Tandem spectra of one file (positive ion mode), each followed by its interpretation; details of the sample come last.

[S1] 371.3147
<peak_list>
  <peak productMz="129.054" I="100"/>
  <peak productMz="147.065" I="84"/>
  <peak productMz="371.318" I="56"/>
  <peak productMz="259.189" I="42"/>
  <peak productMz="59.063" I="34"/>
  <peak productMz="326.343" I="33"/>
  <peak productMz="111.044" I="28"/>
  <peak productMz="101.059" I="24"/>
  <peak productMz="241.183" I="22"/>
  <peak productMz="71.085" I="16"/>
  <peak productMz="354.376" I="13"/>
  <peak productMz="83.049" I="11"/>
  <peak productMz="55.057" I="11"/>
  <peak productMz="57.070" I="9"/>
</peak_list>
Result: [M+H]+ of C22H42O4; best candidate, uncertain: Di(2-ethylhexyl) adipate, CCCCC(CC)COC(=O)CCCCC(=O)OCC(CC)CCCC. Likely class: Fatty Acyls. Eluted at 256 s.
Candidates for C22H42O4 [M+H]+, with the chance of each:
- 56% Di(2-ethylhexyl) adipate, CCCCC(CC)COC(=O)CCCCC(=O)OCC(CC)CCCC
- 12% Dioctyl adipate, CCCCCCCCOC(=O)CCCCC(=O)OCCCCCCCC
- 4% bis(6-methylheptyl) hexanedioate, CC(C)CCCCCOC(=O)CCCCC(=O)OCCCCCC(C)C
- 28% something else
Peak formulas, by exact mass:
- 371.318 C22H43O4+ precursor
- 259.189 C14H27O4+
- 147.065 C6H11O4+
- 129.054 C6H9O3+
- 111.044 C6H7O2+
- 101.059 C5H9O2+
- 83.049 C5H7O+
- 71.085 C5H11+
- 57.070 C4H9+

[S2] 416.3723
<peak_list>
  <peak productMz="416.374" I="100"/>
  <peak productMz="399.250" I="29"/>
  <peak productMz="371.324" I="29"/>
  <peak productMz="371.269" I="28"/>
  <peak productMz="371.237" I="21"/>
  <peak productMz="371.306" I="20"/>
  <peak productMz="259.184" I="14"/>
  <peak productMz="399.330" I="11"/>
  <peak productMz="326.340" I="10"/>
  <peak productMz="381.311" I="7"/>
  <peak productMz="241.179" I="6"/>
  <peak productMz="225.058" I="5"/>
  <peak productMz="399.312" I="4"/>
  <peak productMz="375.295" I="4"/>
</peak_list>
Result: Ion formula probably C24H50NO4+. A better scan would help confirm this. Eluted at 256 s.

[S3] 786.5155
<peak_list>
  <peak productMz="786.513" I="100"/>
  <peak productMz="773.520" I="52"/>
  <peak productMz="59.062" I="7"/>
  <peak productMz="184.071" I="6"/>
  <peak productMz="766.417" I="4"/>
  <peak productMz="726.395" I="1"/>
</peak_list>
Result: Ion formula probably C46H68N5O6+. Another ion of the same compound would help confirm this. Eluted at 258 s.

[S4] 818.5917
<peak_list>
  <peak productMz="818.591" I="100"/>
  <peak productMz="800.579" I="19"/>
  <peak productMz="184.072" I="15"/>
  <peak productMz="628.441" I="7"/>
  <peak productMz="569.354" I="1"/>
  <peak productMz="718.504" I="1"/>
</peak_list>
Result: C44H85NO10P+; most likely C44H84NO10P as [M+H]+. No structure assigned. Likely class: Glycerophospholipids. Eluted at 263 s.
Peak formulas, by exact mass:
- 818.591 C44H85NO10P+ precursor
- 800.579 C44H83NO9P+ (loss of H2O)
- 184.072 C5H15NO4P+

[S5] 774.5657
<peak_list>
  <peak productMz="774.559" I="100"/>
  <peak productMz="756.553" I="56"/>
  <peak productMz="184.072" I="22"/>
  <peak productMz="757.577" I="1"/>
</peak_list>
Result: Tentatively the lipid PC 34:2;O (C42H80NO9P, [M+H]+). Eluted at 268 s.
Peak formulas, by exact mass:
- 774.559 C42H81NO9P+ precursor
- 756.553 C42H79NO8P+ (loss of H2O)
- 184.072 C5H15NO4P+

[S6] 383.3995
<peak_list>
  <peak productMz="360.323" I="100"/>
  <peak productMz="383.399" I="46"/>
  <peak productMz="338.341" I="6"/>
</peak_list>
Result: Ion formula probably C24H51N2O+. A better scan would help confirm this. Some main peaks are unassigned, so the spectrum may be mixed. Eluted at 272 s.

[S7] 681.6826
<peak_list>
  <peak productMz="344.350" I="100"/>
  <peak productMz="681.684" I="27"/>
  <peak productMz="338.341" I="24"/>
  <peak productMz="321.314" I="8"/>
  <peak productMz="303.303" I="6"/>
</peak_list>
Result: Formula candidates: C43H89N2O3+ (score 0.39, explains 93%). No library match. Eluted at 273 s.

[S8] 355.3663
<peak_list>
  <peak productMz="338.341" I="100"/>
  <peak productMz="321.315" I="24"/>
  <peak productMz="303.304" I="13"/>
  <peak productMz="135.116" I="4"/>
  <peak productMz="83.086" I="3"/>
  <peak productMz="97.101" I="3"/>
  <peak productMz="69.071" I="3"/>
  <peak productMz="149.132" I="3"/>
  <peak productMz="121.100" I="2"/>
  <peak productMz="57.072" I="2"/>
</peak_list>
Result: Ion formula probably C22H47N2O+. Eluted at 274 s.
Peak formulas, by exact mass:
- 338.341 C22H44NO+ (loss of NH3)

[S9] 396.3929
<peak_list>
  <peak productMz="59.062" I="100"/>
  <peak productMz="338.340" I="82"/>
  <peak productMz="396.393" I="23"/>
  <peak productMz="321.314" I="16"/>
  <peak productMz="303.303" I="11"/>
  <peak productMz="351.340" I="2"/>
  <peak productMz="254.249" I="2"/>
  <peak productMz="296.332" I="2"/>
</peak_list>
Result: Ion formula probably C24H50N3O+. Another ion of the same compound would help confirm this. Eluted at 275 s.
Peak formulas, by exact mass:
- 396.393 C24H50N3O+ precursor
- 338.340 C22H44NO+ (loss of C2H6N2)
- 321.314 C22H41O+ (loss of C2H9N3)
- 303.303 C22H39+ (loss of C2H11N3O)

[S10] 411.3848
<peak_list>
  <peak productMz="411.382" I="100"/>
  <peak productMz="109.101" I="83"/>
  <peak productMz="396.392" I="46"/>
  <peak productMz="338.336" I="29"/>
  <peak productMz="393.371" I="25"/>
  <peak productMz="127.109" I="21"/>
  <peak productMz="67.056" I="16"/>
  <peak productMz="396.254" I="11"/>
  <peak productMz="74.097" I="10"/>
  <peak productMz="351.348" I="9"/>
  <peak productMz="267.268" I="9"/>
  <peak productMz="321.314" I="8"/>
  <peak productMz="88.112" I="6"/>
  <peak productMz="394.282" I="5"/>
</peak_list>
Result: Composition C26H51O3+; not identified further. A better scan would help confirm this. Eluted at 275 s.

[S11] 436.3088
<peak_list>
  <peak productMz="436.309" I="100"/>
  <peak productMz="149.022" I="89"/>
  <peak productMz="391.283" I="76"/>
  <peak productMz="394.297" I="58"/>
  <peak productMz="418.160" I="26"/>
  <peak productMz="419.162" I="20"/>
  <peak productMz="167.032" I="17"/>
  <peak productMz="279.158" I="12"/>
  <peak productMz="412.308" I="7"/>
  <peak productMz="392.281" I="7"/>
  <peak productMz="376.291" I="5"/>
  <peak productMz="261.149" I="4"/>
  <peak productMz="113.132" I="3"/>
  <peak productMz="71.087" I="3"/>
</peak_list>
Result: Losses from the precursor: C2H2O to 394.297. Formula candidates: C25H42NO5+ (score 0.13, explains 54%). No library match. Eluted at 276 s.

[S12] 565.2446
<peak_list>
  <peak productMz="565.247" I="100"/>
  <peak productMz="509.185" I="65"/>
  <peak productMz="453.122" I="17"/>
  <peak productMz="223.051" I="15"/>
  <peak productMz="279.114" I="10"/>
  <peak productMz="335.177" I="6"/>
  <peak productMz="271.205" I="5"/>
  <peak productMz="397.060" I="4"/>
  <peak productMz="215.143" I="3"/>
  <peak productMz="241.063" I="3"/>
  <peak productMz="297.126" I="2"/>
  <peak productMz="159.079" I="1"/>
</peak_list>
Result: Ion formula probably C29H43O7P2+. Eluted at 287 s.
Peak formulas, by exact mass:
- 565.247 C29H43O7P2+ precursor
- 509.185 C25H35O7P2+ (loss of C4H8)
- 453.122 C21H27O7P2+
- 397.060 C17H19O7P2+
- 279.114 C15H20O3P+
- 271.205 C19H27O+
- 223.051 C11H12O3P+
- 215.143 C15H19O+

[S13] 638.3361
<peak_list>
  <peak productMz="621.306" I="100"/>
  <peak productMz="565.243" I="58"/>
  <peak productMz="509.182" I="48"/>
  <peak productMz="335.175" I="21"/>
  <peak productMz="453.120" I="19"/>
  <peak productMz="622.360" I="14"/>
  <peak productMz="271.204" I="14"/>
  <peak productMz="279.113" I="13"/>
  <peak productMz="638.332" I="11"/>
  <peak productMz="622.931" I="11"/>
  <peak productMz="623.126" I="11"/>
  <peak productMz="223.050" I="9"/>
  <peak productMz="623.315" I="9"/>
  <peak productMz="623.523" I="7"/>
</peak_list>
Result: Ion formula probably C33H54NO7P2+. Eluted at 288 s.
Candidates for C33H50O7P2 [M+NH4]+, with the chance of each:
- 39% CC(C)(C)c1ccc(OP2OCC3(CO2)COP(=O)(Oc2ccc(C(C)(C)C)cc2C(C)(C)C)OC3)c(C(C)(C)C)c1
- 61% something else
Peak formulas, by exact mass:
- 638.332 C33H54NO7P2+ precursor
- 621.306 C33H51O7P2+ (loss of NH3)
- 565.243 C29H43O7P2+ (loss of C4H11N)
- 509.182 C25H35O7P2+
- 453.120 C21H27O7P2+
- 271.204 C19H27O+

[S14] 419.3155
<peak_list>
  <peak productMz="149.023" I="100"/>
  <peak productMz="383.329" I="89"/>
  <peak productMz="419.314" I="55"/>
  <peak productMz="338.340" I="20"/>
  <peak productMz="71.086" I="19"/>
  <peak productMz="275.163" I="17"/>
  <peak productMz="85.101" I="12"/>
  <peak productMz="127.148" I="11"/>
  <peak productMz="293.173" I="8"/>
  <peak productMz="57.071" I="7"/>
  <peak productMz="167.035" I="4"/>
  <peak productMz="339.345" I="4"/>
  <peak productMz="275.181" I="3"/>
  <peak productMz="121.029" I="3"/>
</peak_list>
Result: Likely Diisononyl phthalate, CC(C)CCCCCCOC(=O)c1ccccc1C(=O)OCCCCCCC(C)C or a close isomer (C26H42O4, [M+H]+). Likely class: Benzene and substituted derivatives. Eluted at 296 s.
Candidates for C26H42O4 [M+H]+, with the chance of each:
- 20% Diisononyl phthalate, CC(C)CCCCCCOC(=O)c1ccccc1C(=O)OCCCCCCC(C)C
- 9% Bis(3,5,5-trimethylhexyl) phthalate, CC(CCOC(=O)c1ccccc1C(=O)OCCC(C)CC(C)(C)C)CC(C)(C)C
- 5% Dinonyl phthalate, CCCCCCCCCOC(=O)c1ccccc1C(=O)OCCCCCCCCC
- 66% something else
Peak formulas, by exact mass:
- 419.314 C26H43O4+ precursor
- 293.173 C17H25O4+
- 275.163 C17H23O3+
- 149.023 C8H5O3+
- 127.148 C9H19+
- 85.101 C6H13+
- 71.086 C5H11+

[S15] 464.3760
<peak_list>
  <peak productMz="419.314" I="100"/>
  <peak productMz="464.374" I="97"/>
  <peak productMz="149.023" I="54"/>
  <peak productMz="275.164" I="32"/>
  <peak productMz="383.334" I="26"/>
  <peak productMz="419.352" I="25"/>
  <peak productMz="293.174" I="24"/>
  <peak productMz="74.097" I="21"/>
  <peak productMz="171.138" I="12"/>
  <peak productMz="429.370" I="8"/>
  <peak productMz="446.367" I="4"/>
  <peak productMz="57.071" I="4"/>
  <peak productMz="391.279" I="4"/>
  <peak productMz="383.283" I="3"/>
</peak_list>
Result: Ion formula probably C28H50NO4+. Eluted at 296 s.
Peak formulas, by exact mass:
- 464.374 C28H50NO4+ precursor
- 419.352 C27H47O3+ (loss of CH3NO)
- 419.314 C26H43O4+ (loss of C2H7N)
- 293.174 C17H25O4+
- 171.138 C10H19O2+
- 149.023 C8H5O3+

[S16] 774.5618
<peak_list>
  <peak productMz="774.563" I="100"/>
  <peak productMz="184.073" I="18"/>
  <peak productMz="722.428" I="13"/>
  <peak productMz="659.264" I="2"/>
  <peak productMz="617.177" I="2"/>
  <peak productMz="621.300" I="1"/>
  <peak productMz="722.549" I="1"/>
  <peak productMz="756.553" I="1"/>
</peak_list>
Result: Tentatively the lipid PC 34:2;O (C42H80NO9P, [M+H]+). Eluted at 297 s.
Peak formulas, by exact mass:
- 774.563 C42H81NO9P+ precursor
- 756.553 C42H79NO8P+ (loss of H2O)
- 184.073 C5H15NO4P+

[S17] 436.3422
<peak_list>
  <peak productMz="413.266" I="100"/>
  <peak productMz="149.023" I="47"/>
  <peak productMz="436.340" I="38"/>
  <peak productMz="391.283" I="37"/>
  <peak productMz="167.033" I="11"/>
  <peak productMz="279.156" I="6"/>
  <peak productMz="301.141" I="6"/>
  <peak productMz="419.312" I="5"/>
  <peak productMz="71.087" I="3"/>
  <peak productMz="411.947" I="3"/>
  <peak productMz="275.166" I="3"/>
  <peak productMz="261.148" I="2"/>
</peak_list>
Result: Composition C26H46NO4+; not identified further. A better scan would help confirm this. Eluted at 298 s.

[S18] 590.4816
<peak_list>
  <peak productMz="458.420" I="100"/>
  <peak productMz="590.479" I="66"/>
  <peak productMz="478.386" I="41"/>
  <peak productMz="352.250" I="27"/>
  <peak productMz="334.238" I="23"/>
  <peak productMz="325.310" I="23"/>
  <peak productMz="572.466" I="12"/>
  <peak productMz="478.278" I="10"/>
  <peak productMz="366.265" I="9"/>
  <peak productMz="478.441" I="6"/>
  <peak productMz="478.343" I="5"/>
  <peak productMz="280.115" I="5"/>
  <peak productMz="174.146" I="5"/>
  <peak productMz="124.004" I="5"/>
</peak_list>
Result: Likely 3-hydroxy-2-(pentadecanoylamino)octadecane-1-sulfonic acid, CCCCCCCCCCCCCCCC(O)C(CS(=O)(=O)O)NC(=O)CCCCCCCCCCCCCC or a close isomer (C33H67NO5S, [M+H]+). Likely class: Fatty Acyls. A better scan would help confirm this. Eluted at 299 s.
Candidates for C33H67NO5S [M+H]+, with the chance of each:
- 30% 2-(hexadecanoylamino)-3-hydroxyheptadecane-1-sulfonic acid, CCCCCCCCCCCCCCCC(=O)NC(CS(=O)(=O)O)C(O)CCCCCCCCCCCCCC
- 6% 3-hydroxy-2-(pentadecanoylamino)octadecane-1-sulfonic acid, CCCCCCCCCCCCCCCC(O)C(CS(=O)(=O)O)NC(=O)CCCCCCCCCCCCCC
- 64% something else
Peak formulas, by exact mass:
- 590.479 C33H68NO5S+ precursor
- 572.466 C33H66NO4S+ (loss of H2O)
- 478.441 C31H60NS+
- 478.386 C30H54O2S+•
- 458.420 C27H56NO4+
- 366.265 C18H40NO4S+
- 352.250 C17H38NO4S+
- 334.238 C17H36NO3S+
- 325.310 C21H41O2+

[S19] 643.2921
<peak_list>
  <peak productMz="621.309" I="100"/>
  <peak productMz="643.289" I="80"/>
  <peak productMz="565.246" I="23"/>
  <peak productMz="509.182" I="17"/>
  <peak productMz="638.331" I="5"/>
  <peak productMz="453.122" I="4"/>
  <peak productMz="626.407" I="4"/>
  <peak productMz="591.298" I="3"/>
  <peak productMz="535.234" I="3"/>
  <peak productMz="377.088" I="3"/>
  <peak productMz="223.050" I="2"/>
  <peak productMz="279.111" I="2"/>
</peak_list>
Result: C33H50NaO7P2+; most likely C33H50O7P2 as [M+Na]+. No structure assigned. Eluted at 299 s.

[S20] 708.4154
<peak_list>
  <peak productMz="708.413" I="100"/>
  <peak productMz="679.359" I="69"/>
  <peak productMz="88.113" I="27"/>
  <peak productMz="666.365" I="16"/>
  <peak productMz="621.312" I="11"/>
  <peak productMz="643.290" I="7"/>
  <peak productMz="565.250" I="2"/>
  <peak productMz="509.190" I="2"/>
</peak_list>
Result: Losses from the precursor: C3H6 to 666.365. Small ions: 88.113 C5H14N+. No formula scored well. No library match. Eluted at 300 s.

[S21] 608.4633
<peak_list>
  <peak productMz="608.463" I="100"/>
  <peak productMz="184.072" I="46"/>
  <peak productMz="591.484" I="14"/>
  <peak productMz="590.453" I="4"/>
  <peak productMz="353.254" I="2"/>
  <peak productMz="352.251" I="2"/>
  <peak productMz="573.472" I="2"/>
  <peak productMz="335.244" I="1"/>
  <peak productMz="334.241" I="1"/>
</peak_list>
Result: C32H67NO7P+; most likely C32H66NO7P as [M+H]+. No structure assigned. Likely class: Glycerophospholipids. Eluted at 302 s.
Peak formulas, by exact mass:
- 608.463 C32H67NO7P+ precursor
- 590.453 C32H65NO6P+ (loss of H2O)
- 184.072 C5H15NO4P+

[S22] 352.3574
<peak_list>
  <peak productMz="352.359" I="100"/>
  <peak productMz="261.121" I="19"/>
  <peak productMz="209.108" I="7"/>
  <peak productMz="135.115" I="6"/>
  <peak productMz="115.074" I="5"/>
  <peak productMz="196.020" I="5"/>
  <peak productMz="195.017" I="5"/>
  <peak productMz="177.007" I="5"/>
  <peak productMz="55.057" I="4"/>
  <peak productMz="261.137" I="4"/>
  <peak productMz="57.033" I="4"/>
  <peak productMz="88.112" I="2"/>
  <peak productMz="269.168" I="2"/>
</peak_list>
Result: Small ions: 88.112 C5H14N+, 57.033 C3H5O+. No formula scored well. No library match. Eluted at 303 s.

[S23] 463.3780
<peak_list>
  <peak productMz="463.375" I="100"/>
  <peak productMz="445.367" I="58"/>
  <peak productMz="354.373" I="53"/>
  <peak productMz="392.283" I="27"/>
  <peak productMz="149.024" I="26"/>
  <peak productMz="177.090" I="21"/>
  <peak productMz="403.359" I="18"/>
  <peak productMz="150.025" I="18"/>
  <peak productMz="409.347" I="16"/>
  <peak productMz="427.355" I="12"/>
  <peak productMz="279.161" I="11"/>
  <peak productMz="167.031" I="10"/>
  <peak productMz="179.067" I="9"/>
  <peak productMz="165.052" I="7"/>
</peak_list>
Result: Composition C29H51O4+; not identified further. Eluted at 304 s.

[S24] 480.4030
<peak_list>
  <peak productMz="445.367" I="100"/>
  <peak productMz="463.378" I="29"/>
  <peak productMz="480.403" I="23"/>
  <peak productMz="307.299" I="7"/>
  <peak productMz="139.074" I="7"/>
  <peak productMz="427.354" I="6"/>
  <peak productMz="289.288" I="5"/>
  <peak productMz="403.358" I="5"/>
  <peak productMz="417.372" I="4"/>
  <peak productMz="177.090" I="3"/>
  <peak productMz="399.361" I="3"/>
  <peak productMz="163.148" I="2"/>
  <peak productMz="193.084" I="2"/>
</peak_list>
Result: C29H54NO4+; most likely C29H50O4 as [M+NH4]+. No structure assigned. Eluted at 304 s.
Candidates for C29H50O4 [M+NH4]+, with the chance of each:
- 19% Alpha-Tocospiro A, CC(=O)C1(O)C(C)=C(C)C(=O)C12CCC(C)(CCCC(C)CCCC(C)CCCC(C)C)O2
- 12% CC1=C(C)C(=O)C2(CCC(C)(O)CCCC(C)CCCC(C)CCCC(C)C)OC2(C)C1=O
- 7% CC(=O)C12OC(C)(CCCC(C)CCCC(C)CCCC(C)C)CCC1(O)C(=O)C(C)=C2C
- 62% something else
Peak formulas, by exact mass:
- 480.403 C29H54NO4+ precursor
- 463.378 C29H51O4+ (loss of NH3)
- 445.367 C29H49O3+ (loss of H2O + NH3)
- 427.354 C29H47O2+ (loss of 2 H2O + NH3)
- 417.372 C28H49O2+ (loss of CH5NO2)
- 403.358 C27H47O2+ (loss of C2H7NO2)
- 307.299 C21H39O+
- 289.288 C21H37+
- 139.074 C8H11O2+

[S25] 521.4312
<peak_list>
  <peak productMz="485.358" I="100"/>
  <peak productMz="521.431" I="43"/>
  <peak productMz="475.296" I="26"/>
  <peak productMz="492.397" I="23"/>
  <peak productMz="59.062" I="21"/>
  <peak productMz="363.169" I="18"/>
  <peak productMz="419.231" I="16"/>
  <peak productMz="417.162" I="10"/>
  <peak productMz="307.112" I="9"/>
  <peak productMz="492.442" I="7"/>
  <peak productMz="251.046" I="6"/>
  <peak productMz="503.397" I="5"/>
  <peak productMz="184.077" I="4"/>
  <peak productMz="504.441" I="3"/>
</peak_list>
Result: Ion formula probably C31H57N2O4+. Another ion of the same compound would help confirm this. Some main peaks are unassigned, so the spectrum may be mixed. Eluted at 305 s.

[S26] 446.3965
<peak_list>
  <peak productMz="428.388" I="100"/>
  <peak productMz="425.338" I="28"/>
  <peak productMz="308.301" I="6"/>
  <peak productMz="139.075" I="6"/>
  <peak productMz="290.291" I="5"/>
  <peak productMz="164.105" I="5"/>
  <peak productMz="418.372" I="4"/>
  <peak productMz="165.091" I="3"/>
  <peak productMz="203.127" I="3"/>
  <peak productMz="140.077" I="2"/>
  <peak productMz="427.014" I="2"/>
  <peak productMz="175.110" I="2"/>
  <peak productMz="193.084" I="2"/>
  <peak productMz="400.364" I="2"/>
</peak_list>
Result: Ion formula probably C29H52NO2+. A better scan would help confirm this. Eluted at 306 s.
Peak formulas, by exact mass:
- 428.388 C29H50NO+ (loss of H2O)
- 139.075 C8H11O2+

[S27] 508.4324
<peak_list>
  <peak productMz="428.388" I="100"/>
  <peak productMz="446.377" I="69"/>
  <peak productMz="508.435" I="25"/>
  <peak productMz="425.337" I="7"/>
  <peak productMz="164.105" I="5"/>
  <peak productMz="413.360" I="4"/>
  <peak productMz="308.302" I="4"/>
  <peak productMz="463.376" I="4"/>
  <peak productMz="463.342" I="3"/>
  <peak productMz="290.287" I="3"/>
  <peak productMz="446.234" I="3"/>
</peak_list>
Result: Formula candidates: C31H58NO4+ (score 0.28, explains 64%). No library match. Eluted at 306 s.

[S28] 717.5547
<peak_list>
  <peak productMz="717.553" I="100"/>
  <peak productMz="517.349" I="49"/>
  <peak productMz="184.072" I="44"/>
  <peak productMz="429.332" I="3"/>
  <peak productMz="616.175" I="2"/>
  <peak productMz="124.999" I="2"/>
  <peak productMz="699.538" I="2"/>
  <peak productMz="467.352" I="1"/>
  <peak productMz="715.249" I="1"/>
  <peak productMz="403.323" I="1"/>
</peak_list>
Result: C39H78N2O7P+; most likely C39H77N2O7P as [M+H]+. No structure assigned. Eluted at 307 s.
Peak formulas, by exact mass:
- 717.553 C39H78N2O7P+ precursor
- 184.072 C5H15NO4P+

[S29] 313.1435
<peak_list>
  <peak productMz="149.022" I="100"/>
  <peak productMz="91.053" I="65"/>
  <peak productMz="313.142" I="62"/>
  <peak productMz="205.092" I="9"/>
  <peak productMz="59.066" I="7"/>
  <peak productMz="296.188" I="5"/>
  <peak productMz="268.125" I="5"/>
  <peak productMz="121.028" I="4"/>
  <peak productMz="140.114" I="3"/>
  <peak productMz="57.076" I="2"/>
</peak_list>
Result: Likely Benzyl butyl phthalate, CCCCOC(=O)c1ccccc1C(=O)OCc1ccccc1 or a close isomer (C19H20O4, [M+H]+). Likely class: Benzene and substituted derivatives. Eluted at 308 s.
Candidates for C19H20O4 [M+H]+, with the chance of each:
- 43% Benzyl butyl phthalate, CCCCOC(=O)c1ccccc1C(=O)OCc1ccccc1
- 57% something else
Peak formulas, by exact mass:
- 313.142 C19H21O4+ precursor
- 149.022 C8H5O3+
- 91.053 C7H7+

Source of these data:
Organism: Mus musculus
Study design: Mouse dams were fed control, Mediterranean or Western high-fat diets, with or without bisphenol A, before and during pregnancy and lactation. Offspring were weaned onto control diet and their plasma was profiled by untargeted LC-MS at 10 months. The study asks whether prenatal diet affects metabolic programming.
Sample metadata: treatment: maternal control diet, no BPA; material: plasma; time: 10 months
Data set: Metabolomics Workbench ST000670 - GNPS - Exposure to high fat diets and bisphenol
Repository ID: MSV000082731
